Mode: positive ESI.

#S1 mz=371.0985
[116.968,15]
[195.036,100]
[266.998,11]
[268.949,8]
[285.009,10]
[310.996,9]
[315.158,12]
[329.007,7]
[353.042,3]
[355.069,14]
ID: Reads as siloxane background ion. A better scan would help confirm this. (p = 0.93). Retention time: 21.0 min.

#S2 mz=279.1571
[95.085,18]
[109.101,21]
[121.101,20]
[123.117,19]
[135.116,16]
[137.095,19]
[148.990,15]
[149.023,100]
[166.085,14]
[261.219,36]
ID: Likely formula C16H22O4 ([M+H]+, ion C16H23O4+). (p = 0.85). Retention time: 21.1 min.
Fragment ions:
- 149.023 C8H5O3+
- 137.095 C9H13O+
- 135.116 C10H15+
- 123.117 C9H15+
- 121.101 C9H13+
- 109.101 C8H13+
- 95.085 C7H11+
Possible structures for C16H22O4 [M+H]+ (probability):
- Dibutyl phthalate, CCCCOC(=O)c1ccccc1C(=O)OCCCC 0.09
- Octyl hydrogen phthalate, CCCCCCCCOC(=O)c1ccccc1C(=O)O 0.03
- Diisobutyl phthalate, CC(C)COC(=O)c1ccccc1C(=O)OCC(C)C 0.03
- other 0.85

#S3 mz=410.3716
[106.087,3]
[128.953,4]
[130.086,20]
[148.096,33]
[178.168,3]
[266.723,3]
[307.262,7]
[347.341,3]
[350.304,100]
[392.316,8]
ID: Small ions: 148.096 C6H14NO3+, 130.086 C6H12NO2+. Retention time: 21.1 min.

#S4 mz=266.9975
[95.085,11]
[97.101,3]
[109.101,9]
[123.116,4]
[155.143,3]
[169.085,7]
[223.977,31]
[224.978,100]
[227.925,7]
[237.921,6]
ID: Unknown. Retention time: 21.2 min.

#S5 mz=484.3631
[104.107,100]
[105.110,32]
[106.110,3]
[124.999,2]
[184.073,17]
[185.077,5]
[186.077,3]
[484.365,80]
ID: A weak lead: LPC O-16:0, C24H52NO6P, [M+H]+. What was isolated is the M+2 isotope of that ion. (p = 0.69). Retention time: 21.3 min.

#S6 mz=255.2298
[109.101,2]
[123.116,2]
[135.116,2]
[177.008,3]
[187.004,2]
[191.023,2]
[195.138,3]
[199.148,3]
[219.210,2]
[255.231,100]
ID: Ion formula C16H31O2+; adduct and structure open. Retention time: 21.4 min.

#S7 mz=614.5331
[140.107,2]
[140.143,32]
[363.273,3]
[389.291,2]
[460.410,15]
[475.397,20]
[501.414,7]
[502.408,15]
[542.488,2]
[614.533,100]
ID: Small ions: 140.143 C9H18N+. Ranked ion formulas (unconfirmed): C36H72NO6+ (score 0.47, explains 68%). Retention time: 21.6 min.

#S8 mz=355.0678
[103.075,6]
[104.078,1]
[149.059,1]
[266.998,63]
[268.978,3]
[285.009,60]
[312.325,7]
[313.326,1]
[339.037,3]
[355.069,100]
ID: Reads as siloxane background ion. (p = 0.95). Retention time: 21.9 min.

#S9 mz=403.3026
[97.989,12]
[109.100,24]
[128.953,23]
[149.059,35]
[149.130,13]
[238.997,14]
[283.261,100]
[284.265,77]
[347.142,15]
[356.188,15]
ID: Ion formula probably C22H43O6+. Retention time: 22.0 min.

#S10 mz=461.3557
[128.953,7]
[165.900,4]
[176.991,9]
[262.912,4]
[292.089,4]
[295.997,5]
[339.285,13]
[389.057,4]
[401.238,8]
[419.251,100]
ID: Ion formula probably C24H49N2O6+. Another ion of the same compound would help confirm this. Much of the strong signal is not assigned to this ion. Retention time: 22.0 min.

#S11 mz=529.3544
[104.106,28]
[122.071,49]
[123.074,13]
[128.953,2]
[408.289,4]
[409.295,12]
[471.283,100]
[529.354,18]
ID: Small ions: 122.071 C6H8N3+, 104.106 C5H14NO+. Retention time: 22.1 min.

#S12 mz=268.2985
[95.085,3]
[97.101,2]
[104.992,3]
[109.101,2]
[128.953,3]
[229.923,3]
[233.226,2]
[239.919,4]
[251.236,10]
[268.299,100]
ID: Ion formula probably C18H38N+. A better scan would help confirm this. Retention time: 22.1 min.

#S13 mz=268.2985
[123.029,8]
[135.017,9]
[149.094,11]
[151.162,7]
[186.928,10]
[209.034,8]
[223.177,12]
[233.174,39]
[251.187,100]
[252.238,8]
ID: Ion formula probably C18H38N+. Much of the strong signal is not assigned to this ion. Retention time: 22.1 min.

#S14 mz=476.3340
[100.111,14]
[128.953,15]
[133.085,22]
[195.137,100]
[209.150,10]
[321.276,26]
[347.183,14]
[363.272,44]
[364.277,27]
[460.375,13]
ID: Ion formula probably C28H46NO5+. A better scan would help confirm this. (p = 0.73). Retention time: 22.2 min.
Fragment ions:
- 347.183 C20H27O5+
- 195.137 C12H19O2+

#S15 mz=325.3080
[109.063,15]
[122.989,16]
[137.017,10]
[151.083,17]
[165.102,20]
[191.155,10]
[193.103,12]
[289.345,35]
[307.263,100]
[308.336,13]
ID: Ion formula C21H41O2+; adduct and structure open. A better scan would help confirm this. Much of the strong signal is not assigned to this ion. Retention time: 22.3 min.

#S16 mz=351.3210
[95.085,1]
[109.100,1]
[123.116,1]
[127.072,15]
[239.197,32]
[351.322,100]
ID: Likely formula C19H38N6 ([M+H]+, ion C19H39N6+). (p = 0.80). Retention time: 22.3 min.
Fragment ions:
- 351.322 C19H39N6+ (precursor)
- 239.197 C11H23N6+
Possible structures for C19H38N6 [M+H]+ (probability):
- CC(C)(C)CC(C)(C)Nc1nc(N)nc(NC(C)(C)CC(C)(C)C)n1 (in silico) 0.18
- other 0.82

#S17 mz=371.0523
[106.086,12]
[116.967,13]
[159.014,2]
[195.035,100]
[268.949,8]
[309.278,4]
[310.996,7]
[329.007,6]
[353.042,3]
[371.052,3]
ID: Reads as metal adduct ion. (p = 0.78). Retention time: 23.1 min.

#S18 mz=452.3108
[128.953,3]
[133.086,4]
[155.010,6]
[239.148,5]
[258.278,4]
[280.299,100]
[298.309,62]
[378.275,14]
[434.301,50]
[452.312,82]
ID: A weak lead: LPE O-17:1, C22H46NO6P, [M+H]+. (p = 0.63). Retention time: 23.3 min.
Fragment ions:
- 452.312 C22H47NO6P+ (precursor)
- 434.301 C22H45NO5P+ (H2O lost)
- 378.275 C19H41NO4P+ (C3H6O2 lost)
- 298.309 C19H40NO+
- 280.299 C19H38N+
- 155.010 C3H8O5P+

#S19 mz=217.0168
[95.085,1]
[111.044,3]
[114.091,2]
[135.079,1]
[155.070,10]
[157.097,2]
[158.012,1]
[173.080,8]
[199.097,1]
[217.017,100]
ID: Small ions: 111.044 C6H7O2+. Retention time: 23.5 min.

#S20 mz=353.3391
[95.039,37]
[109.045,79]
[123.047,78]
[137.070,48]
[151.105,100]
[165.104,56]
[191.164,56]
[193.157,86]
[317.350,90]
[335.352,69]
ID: Ion formula C23H45O2+; adduct and structure open. A better scan would help confirm this. Much of the strong signal is not assigned to this ion. Retention time: 23.7 min.

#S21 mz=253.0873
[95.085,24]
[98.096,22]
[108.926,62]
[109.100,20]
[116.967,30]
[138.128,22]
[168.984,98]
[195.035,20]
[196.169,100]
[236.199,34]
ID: Small ions: 109.100 C8H13+, 95.085 C7H11+. Retention time: 23.7 min.

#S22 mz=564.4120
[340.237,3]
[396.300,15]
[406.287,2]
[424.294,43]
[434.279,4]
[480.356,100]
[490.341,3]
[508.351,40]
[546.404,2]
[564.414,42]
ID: Ion formula probably C35H54N3O3+. (p = 0.52). Retention time: 23.8 min.
Fragment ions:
- 564.414 C35H54N3O3+ (precursor)
- 508.351 C31H46N3O3+ (C4H8 lost)
- 480.356 C30H46N3O2+ (C5H8O lost)
- 424.294 C26H38N3O2+
- 396.300 C25H38N3O+

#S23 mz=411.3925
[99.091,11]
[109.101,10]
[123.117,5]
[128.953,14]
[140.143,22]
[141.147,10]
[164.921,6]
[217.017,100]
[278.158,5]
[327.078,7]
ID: Small ions: 140.143 C9H18N+, 123.117 C9H15+, 109.101 C8H13+, 99.091 C5H11N2+. Retention time: 23.9 min.

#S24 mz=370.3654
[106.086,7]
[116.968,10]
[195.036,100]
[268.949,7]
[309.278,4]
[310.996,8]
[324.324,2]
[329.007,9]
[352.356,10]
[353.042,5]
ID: Ion formula C23H48NO2+; adduct and structure open. A better scan would help confirm this. Much of the strong signal is not assigned to this ion. Retention time: 24.0 min.

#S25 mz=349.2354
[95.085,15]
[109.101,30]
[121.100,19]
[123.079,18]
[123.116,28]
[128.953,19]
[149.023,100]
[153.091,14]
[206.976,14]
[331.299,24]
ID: Likely formula C21H32O4 ([M+H]+, ion C21H33O4+). (p = 0.82). Retention time: 24.2 min.
Fragment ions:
- 153.091 C9H13O2+
- 149.023 C8H5O3+
- 123.116 C9H15+
- 123.079 C8H11O+
- 121.100 C9H13+
- 109.101 C8H13+
- 95.085 C7H11+

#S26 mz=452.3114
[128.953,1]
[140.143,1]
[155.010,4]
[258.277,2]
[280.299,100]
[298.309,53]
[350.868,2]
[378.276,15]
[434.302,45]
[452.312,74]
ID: A weak lead: LPE O-17:1, C22H46NO6P, [M+H]+. (p = 0.63). Retention time: 24.3 min.
Fragment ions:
- 452.312 C22H47NO6P+ (precursor)
- 434.302 C22H45NO5P+ (H2O lost)
- 378.276 C19H41NO4P+ (C3H6O2 lost)
- 298.309 C19H40NO+
- 280.299 C19H38N+
- 155.010 C3H8O5P+

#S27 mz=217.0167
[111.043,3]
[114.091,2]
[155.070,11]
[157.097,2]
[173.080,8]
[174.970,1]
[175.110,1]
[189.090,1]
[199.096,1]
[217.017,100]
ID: Mass differences fit C3H6 to 174.970. Retention time: 24.5 min.

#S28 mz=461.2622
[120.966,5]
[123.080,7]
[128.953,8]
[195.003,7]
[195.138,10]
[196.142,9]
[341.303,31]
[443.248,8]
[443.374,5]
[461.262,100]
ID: Ion formula probably C21H43NaO7P+. Retention time: 24.6 min.

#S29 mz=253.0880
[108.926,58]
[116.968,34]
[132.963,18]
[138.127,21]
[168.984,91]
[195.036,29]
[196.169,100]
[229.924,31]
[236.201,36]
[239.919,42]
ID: No annotation. Retention time: 24.8 min.

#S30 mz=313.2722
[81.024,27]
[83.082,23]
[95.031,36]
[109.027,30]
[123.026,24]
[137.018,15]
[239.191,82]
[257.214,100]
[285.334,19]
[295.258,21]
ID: Ion formula C19H37O3+; adduct and structure open. A better scan would help confirm this. Much of the strong signal is not assigned to this ion. Retention time: 24.8 min.

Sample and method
Source: Homo sapiens
Acquired on: LTQ Orbitrap Velos
Preparation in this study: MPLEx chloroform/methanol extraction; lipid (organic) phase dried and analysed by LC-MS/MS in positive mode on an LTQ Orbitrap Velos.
Material: Calu-3 2B4 cells
Treatment: MERS-CoV delta16 mutant infection
Time: 0 hours
Method: lipidomics, positive mode
Title: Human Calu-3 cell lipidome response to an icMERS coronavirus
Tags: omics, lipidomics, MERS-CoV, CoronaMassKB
